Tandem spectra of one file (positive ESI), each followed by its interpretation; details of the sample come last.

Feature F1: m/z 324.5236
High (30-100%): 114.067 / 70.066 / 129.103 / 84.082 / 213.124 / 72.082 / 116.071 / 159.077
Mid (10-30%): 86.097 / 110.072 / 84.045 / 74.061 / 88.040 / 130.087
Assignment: Small ions: 116.071 C5H10NO2+, 114.067 C4H8N3O+, 110.072 C5H8N3+, 88.040 C3H6NO2+, 86.097 C5H12N+, 84.082 C5H10N+, 84.045 C4H6NO+, 74.061 C3H8NO+, 72.082 C4H10N+, 70.066 C4H8N+. RT = 7.4 min

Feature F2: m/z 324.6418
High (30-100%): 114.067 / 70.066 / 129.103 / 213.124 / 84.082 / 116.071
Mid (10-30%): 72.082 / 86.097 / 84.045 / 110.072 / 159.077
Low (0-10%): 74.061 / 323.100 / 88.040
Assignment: Small ions: 116.071 C5H10NO2+, 114.067 C4H8N3O+, 110.072 C5H8N3+, 88.040 C3H6NO2+, 86.097 C5H12N+, 84.082 C5H10N+, 84.045 C4H6NO+, 74.061 C3H8NO+, 72.082 C4H10N+, 70.066 C4H8N+. RT = 7.5 min

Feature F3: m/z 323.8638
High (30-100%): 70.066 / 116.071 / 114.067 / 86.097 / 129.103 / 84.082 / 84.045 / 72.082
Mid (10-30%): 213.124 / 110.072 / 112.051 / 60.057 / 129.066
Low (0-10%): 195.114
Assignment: Small ions: 116.071 C5H10NO2+, 114.067 C4H8N3O+, 112.051 C4H6N3O+, 110.072 C5H8N3+, 86.097 C5H12N+, 84.082 C5H10N+, 84.045 C4H6NO+, 72.082 C4H10N+, 70.066 C4H8N+. RT = 7.5 min

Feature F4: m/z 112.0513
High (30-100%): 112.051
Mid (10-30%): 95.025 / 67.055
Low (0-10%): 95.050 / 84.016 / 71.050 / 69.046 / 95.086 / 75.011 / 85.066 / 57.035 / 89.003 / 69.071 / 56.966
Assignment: Likely formula C4H5N3O ([M+H]+, ion C4H6N3O+). RT = 7.5 min

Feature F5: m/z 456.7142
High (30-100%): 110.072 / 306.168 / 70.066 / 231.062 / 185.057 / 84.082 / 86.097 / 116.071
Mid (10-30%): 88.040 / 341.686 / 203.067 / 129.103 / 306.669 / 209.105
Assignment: Small ions: 116.071 C5H10NO2+, 110.072 C5H8N3+, 88.040 C3H6NO2+, 86.097 C5H12N+, 84.082 C5H10N+, 70.066 C4H8N+. RT = 7.5 min

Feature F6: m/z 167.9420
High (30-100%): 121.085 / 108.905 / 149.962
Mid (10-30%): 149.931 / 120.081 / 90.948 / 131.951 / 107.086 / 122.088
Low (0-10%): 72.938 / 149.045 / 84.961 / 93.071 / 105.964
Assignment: Neutral losses: H2O to 149.931. RT = 7.6 min

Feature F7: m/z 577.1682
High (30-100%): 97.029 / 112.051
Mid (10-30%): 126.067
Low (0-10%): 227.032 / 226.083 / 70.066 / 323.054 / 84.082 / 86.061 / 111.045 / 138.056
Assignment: Small ions: 126.067 C5H8N3O+, 112.051 C4H6N3O+, 97.029 C5H5O2+. Formula candidates: C18H35N4O13P2+ (score 0.27, explains 98%). RT = 7.6 min

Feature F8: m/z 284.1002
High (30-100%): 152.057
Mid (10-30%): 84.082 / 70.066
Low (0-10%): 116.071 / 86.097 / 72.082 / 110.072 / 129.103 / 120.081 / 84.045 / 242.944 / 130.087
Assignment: [M+H]+ of C10H13N5O5; best candidate, uncertain: Guanosine, Nc1nc2c(ncn2C2OC(CO)C(O)C2O)c(=O)[nH]1. Class: Purine nucleosides. (p = 0.65). RT = 7.6 min.
Candidates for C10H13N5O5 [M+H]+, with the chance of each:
- Guanosine, Nc1nc2c(ncn2C2OC(CO)C(O)C2O)c(=O)[nH]1 (65%)
- none of these (35%)
Peak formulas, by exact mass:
- 70.066 C4H8N+
- 72.082 C4H10N+
- 84.082 C5H10N+
- 110.072 C5H8N3+
- 116.071 C5H10NO2+
- 152.057 C5H6N5O+

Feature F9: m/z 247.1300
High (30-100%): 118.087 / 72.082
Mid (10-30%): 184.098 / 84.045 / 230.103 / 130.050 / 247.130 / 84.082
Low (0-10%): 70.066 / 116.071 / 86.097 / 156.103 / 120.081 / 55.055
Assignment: [M+H]+ of C10H18N2O5; best candidate, uncertain: gamma-glutamylvaline, CC(C)C(NC(=O)CCC(N)C(=O)O)C(=O)O. Class: Carboxylic acids and derivatives. (p = 0.69). RT = 7.6 min.
Candidates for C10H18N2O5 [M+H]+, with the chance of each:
- gamma-glutamylvaline, CC(C)C(NC(=O)CCC(N)C(=O)O)C(=O)O (69%)
- 2-amino-5-[[(1S)-1-carboxybutyl]amino]-5-oxopentanoic acid, CCCC(NC(=O)CCC(N)C(=O)O)C(=O)O (4%)
- none of these (27%)
Peak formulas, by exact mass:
- 70.066 C4H8N+
- 72.082 C4H10N+
- 84.045 C4H6NO+
- 84.082 C5H10N+
- 86.097 C5H12N+
- 116.071 C5H10NO2+
- 118.087 C5H12NO2+
- 130.050 C5H8NO3+
- 184.098 C9H14NO3+ (CH5NO2 lost)
- 230.103 C10H16NO5+ (NH3 lost)
- 247.130 C10H19N2O5+ (precursor)

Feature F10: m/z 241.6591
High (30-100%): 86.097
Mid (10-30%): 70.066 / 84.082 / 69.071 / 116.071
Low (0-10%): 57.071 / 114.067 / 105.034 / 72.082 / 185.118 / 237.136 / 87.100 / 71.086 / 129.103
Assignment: No confident match or formula. RT = 7.7 min

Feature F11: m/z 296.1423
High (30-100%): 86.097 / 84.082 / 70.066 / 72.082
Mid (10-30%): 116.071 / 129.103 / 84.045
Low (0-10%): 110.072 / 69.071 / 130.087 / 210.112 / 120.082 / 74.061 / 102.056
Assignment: Small ions: 120.082 C8H10N+, 116.071 C5H10NO2+, 110.072 C5H8N3+, 86.097 C5H12N+, 84.082 C5H10N+, 84.045 C4H6NO+, 72.082 C4H10N+, 70.066 C4H8N+, 69.071 C5H9+. RT = 7.7 min

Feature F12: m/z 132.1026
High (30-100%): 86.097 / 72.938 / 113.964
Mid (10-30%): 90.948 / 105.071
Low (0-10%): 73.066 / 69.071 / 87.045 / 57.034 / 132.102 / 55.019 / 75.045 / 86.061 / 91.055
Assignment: Likely formula C6H13NO2 ([M+H]+, ion C6H14NO2+). Much of the strong signal is not assigned to this ion. RT = 7.7 min

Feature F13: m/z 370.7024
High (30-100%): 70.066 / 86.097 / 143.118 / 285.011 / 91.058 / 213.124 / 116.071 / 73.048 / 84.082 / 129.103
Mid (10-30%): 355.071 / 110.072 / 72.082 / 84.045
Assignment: Small ions: 116.071 C5H10NO2+, 110.072 C5H8N3+, 86.097 C5H12N+, 84.082 C5H10N+, 84.045 C4H6NO+, 72.082 C4H10N+, 70.066 C4H8N+. RT = 7.7 min

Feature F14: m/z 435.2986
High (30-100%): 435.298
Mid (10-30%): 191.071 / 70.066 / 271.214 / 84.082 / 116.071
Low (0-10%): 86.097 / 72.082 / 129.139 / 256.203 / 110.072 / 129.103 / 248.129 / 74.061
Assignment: Formula candidates: C23H39N4O4+ (score 0.77, explains 100%). Top candidate: [M+H]+ of C23H38N4O4. Assuming C23H39N4O4+: peaks explained: 271.214 C13H27N4O2+, 256.203 C13H26N3O2+, 248.129 C14H18NO3+, 191.071 C11H11O3+, 129.139 C7H17N2+, 129.103 C6H13N2O+, 116.071 C5H10NO2+, 110.072 C5H8N3+, 86.097 C5H12N+, 84.082 C5H10N+, 74.061 C3H8NO+, 72.082 C4H10N+, 70.066 C4H8N+. RT = 7.7 min

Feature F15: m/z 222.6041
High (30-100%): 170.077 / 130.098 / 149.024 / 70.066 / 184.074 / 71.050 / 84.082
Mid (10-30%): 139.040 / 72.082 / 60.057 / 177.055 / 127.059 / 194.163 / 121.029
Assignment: Not annotated. RT = 7.8 min

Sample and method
Species: Mus musculus
Acquired on: Q-Exactive
Study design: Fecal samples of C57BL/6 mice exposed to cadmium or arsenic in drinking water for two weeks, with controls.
Time: 2 weeks exposure
Method: nanoLC Q-Exactive positive DDA
Strain: C57BL/6
Medium: drinking water
Material: feces
Data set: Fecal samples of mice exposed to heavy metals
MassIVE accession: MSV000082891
